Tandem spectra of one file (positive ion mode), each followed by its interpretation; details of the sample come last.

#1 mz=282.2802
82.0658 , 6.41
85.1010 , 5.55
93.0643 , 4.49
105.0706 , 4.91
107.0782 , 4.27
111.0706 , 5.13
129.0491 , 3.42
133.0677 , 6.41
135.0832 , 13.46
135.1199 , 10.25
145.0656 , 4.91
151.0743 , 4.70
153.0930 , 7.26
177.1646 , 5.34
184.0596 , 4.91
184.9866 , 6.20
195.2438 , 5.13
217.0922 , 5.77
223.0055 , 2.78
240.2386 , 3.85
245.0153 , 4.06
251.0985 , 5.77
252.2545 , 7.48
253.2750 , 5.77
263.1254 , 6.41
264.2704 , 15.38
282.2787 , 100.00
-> Best ion formula, uncertain: C18H36NO+. RT 3.5 min.

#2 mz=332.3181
88.0775 , 1.19
102.0884 , 1.19
120.0895 , 0.95
132.1052 , 1.35
133.1048 , 1.11
141.1206 , 0.79
150.0632 , 1.47
150.1141 , 0.91
174.0673 , 1.11
177.1004 , 1.51
201.1248 , 1.07
203.1781 , 0.95
205.1615 , 0.87
209.0531 , 1.47
222.9671 , 0.95
230.2871 , 0.79
230.9875 , 2.34
234.9476 , 0.79
235.2143 , 0.83
236.1248 , 0.87
257.1059 , 0.83
263.1746 , 1.55
270.2807 , 35.03 (C17H36NO+ (loss of C2H6O2))
271.2812 , 3.66
272.1787 , 1.19
277.1038 , 0.83
279.0946 , 1.43
279.1948 , 0.91
299.2160 , 1.51
299.8262 , 1.55
300.7446 , 1.95
313.3297 , 1.67
314.3075 , 1.39
315.1509 , 0.99
330.1639 , 1.07
332.3181 , 100.00 (precursor)
-> Best ion formula, uncertain: C19H42NO3+. RT 3.1 min.

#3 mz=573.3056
88.0390 , 4.02
98.9845 , 13.06 (H4O4P+)
104.1103 , 4.90
140.0725 , 7.41
145.0970 , 7.04
155.0098 , 14.32 (C3H8O5P+)
173.0241 , 5.15
184.0738 , 16.71
185.0793 , 5.03
272.2210 , 4.77
279.9624 , 4.14
288.2653 , 4.02
289.7780 , 5.28
313.2772 , 100.00 (C19H37O3+)
314.2736 , 14.82
317.0682 , 4.14 (C9H18O10P+)
326.2558 , 4.40
385.2833 , 5.78
387.2893 , 21.98
422.7571 , 4.40
425.2669 , 4.40 (C20H42O7P+)
426.2859 , 6.28
429.0073 , 5.28
501.6019 , 4.14
513.2454 , 4.40 (C22H42O11P+ (loss of C3H8O))
518.3318 , 8.17
519.3181 , 5.15
534.2930 , 4.40
535.2852 , 5.53
554.2949 , 8.29
555.2936 , 30.15 (C25H48O11P+ (loss of H2O))
556.3017 , 4.52
570.2633 , 8.17
570.3489 , 9.30
571.2711 , 4.14
573.3030 , 9.17 (precursor)
-> A weak lead: LPI 16:0, C25H49O12P, [M+H]+. RT 3.9 min.

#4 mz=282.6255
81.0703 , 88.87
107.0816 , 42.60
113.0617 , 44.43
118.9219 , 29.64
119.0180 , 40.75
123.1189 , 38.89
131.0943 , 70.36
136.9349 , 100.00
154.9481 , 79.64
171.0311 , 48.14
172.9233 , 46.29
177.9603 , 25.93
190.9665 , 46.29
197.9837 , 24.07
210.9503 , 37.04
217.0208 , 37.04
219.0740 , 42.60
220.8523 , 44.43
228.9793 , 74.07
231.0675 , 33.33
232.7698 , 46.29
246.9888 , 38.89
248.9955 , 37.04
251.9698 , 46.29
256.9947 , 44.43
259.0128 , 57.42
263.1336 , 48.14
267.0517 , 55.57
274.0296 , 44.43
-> Likely inorganic or metal-containing ion. A better scan would help confirm this. RT 3.7 min.

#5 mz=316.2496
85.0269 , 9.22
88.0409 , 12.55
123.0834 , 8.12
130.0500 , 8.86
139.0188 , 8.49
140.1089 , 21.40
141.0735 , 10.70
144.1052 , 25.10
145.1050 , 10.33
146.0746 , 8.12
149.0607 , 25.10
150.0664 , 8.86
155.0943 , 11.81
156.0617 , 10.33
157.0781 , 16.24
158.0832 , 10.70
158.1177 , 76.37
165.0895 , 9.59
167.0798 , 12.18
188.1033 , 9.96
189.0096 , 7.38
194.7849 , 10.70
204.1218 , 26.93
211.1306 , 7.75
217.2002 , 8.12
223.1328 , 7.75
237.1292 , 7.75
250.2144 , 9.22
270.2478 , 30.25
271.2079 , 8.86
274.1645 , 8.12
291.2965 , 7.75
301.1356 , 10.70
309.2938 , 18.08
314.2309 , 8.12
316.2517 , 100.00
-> Best ion formula, uncertain: C17H34NO4+. RT 2.8 min.

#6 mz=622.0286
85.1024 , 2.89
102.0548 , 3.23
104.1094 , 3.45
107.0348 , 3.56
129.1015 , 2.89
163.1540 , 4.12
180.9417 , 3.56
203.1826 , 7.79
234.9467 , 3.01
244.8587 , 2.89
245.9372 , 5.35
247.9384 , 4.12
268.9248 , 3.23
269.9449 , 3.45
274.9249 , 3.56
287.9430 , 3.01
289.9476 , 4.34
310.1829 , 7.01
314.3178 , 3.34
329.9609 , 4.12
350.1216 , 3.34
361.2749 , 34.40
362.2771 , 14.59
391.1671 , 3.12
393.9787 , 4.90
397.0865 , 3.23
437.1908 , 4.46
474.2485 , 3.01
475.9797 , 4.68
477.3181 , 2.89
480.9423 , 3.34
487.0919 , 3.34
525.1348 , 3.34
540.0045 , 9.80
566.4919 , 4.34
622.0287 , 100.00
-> Fragments with one fitting formula: 104.1094 C5H14NO+, 102.0548 C4H8NO2+, 85.1024 C6H13+. No confident formula. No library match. RT 3.5 min.

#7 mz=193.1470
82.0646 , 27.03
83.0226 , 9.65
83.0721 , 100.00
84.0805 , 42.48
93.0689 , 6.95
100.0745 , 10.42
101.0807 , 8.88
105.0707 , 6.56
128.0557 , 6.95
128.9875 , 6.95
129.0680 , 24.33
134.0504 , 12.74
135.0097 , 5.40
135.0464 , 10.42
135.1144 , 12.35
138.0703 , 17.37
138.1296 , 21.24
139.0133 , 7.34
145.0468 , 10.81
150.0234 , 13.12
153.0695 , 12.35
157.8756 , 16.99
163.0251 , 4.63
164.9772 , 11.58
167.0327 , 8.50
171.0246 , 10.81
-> Fragments with one fitting formula: 138.1296 C9H16N+. No confident formula. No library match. RT 3.0 min.

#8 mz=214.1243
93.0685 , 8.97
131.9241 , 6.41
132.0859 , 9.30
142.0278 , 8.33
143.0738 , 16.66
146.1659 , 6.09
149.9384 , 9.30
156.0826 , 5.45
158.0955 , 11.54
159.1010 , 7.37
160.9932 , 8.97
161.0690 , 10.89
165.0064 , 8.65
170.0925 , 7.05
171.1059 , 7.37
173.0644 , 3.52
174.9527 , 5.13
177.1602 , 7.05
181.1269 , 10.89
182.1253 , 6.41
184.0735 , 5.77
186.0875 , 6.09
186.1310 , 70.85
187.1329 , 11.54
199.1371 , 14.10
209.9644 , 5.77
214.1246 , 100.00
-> Best ion formula, uncertain: C14H16NO+. RT 3.1 min.

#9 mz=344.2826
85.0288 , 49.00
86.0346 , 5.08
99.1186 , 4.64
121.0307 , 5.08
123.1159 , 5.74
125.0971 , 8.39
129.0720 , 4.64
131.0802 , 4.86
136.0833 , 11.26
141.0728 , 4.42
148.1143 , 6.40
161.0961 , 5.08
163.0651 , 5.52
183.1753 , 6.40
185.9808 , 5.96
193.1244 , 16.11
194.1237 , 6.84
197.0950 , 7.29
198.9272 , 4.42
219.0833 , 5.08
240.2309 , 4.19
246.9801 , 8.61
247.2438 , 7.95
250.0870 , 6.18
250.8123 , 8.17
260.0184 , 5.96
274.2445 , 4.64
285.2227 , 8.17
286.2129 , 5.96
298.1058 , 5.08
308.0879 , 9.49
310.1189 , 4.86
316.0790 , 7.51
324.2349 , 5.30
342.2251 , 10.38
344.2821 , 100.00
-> The ion is C19H38NO4+. A better scan would help confirm this. RT 3.1 min.

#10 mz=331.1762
105.0338 , 6.52 (C7H5O+)
107.0826 , 6.02
109.1064 , 5.26
113.0601 , 100.00 (C6H9O2+)
119.0863 , 4.76 (C9H11+)
120.0818 , 6.27
123.0504 , 10.53
124.9994 , 6.52
137.0496 , 7.27
140.1462 , 4.51
146.1179 , 7.77
149.0637 , 4.76
150.0583 , 6.27
158.0827 , 10.53
167.0034 , 6.77
174.1617 , 4.76
177.1277 , 5.01 (C12H17O+)
188.0660 , 4.76
193.9636 , 6.52
221.0016 , 7.02
232.2176 , 5.76
233.1175 , 8.27 (C14H17O3+ (loss of C2H10O4))
233.2264 , 4.26
247.0843 , 4.51 (C10H15O7+ (loss of C6H12))
263.0640 , 5.76
277.0229 , 4.51
281.0801 , 5.51
285.9106 , 9.02
293.0809 , 6.27
295.9890 , 6.52
297.1016 , 5.51
297.2417 , 5.01
302.9368 , 5.26
307.2126 , 5.51
314.2193 , 6.27
329.1364 , 4.26
-> Best ion formula, uncertain: C16H27O7+. This ion alone may not settle the call. RT 3.0 min.

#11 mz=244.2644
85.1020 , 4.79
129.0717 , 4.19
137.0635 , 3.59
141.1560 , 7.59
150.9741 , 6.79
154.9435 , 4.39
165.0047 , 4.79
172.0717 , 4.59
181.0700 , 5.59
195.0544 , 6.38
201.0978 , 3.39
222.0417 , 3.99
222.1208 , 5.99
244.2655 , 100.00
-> Best ion formula, uncertain: C15H34NO+. A better scan would help confirm this. RT 2.9 min.

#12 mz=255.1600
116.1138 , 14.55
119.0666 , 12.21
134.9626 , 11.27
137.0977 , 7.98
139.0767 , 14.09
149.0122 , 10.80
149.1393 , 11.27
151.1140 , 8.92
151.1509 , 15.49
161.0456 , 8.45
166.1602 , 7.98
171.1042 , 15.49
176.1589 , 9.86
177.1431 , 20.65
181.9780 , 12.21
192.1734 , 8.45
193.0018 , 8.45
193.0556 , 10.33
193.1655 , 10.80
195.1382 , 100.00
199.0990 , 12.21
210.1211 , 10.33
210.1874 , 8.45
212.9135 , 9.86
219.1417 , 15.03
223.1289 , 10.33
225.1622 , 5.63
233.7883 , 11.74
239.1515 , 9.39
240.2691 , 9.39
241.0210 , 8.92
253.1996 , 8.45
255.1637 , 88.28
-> Mass differences fit 2 H2O to 219.1417, C4H8 to 199.0990, C2H4O2 to 195.1382. Fragments with one fitting formula: 151.1509 C11H19+, 149.1393 C5H17N4O+. Ranked ion formulas (unconfirmed): C14H23O4+, score 0.29. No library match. RT 2.9 min.

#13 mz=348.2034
89.0617 , 2.08
113.0599 , 100.00 (C6H9O2+)
114.0647 , 12.37
130.0517 , 2.08
149.0756 , 2.70
150.0105 , 2.60
158.0367 , 3.22
179.1454 , 3.64
185.0936 , 2.39
192.9935 , 3.64
193.1276 , 4.05
195.0728 , 2.91
200.9839 , 2.18
213.1156 , 4.26 (C11H17O4+)
230.1463 , 3.53
231.0231 , 2.29
244.1036 , 2.49
252.9334 , 2.29
261.9868 , 3.33
272.9927 , 2.60
286.2306 , 2.08
289.1035 , 2.49
299.1576 , 2.39
309.1153 , 2.49
310.7920 , 4.47
320.9790 , 2.81
331.1775 , 8.21 (C16H27O7+ (loss of NH3))
332.1775 , 2.39
337.3607 , 4.57
346.1731 , 2.60
346.2800 , 3.33
348.2045 , 12.57 (precursor)
-> Best ion formula, uncertain: C16H30NO7+. RT 3.0 min.
Candidates for C16H26O7 [M+NH4]+, with the chance of each: Tetraethylene glycol dimethacrylate, C=C(C)C(=O)OCCOCCOCCOCCOC(=O)C(=C)C, p=48%; not listed, p=52%

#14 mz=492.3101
86.0957 , 3.48 (C5H12N+)
99.0452 , 1.71
104.1073 , 48.12 (C5H14NO+)
105.0817 , 1.77
118.9183 , 1.95
120.0910 , 1.95
125.0030 , 7.32
146.9840 , 3.96 (C4H4O4P+)
148.9827 , 1.59
158.0144 , 1.83
173.1612 , 1.77
184.0750 , 67.38 (C5H15NO4P+)
185.0744 , 3.35
269.0727 , 1.71
285.2445 , 6.52 (C17H33O3+)
286.2484 , 1.52
309.2429 , 3.84 (C19H33O3+)
331.0341 , 1.59
395.2881 , 1.52
397.1469 , 1.65
408.7249 , 1.52
425.1170 , 1.95
429.5036 , 2.44
431.2160 , 28.83
432.2155 , 8.36
438.2022 , 1.52
442.9951 , 1.83
459.0257 , 2.20
461.5019 , 1.59
466.1768 , 2.07
474.3005 , 4.51 (C24H45NO6P+ (loss of H2O))
475.3019 , 3.17
488.7395 , 1.77
489.2002 , 2.01
490.2910 , 48.41
492.3106 , 100.00 (precursor)
-> Probably LPC 16:2, C24H46NO7P, as [M+H]+. RT 3.3 min.

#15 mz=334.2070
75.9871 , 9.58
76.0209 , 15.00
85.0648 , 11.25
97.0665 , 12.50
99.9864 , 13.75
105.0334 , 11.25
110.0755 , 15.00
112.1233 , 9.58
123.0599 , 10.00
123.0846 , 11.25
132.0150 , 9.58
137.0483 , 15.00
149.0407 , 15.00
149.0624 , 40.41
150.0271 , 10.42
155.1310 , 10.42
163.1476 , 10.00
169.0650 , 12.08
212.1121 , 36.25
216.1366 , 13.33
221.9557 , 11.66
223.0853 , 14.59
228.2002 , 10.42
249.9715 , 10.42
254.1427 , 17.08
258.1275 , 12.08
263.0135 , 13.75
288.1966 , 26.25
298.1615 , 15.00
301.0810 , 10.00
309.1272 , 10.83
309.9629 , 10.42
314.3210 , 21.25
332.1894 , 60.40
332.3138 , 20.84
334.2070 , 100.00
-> Ranked ion formulas (unconfirmed): C16H32NO4S+, score 0.13. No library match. RT 2.7 min.

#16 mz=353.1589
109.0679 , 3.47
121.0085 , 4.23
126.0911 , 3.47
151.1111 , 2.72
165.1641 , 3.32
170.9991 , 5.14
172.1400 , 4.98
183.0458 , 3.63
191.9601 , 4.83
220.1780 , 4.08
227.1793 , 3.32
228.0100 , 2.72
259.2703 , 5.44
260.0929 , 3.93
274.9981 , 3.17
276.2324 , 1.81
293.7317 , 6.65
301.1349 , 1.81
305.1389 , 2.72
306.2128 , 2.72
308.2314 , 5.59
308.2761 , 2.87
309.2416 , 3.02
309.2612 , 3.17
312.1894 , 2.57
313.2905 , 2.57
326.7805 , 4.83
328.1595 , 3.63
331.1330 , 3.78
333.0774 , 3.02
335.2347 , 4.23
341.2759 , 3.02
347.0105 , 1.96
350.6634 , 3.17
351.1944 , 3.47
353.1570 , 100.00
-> Best ion formula, uncertain: C16H26NaO7+. This ion alone may not settle the call. RT 3.0 min.

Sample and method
Organism or sample type: Mus musculus
Mass spectrometer: maXis
Preparation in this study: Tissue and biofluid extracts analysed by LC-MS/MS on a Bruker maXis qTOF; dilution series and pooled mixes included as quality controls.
Material: fetal brain
Treatment: poly I:C, Streptococcus
Dataset: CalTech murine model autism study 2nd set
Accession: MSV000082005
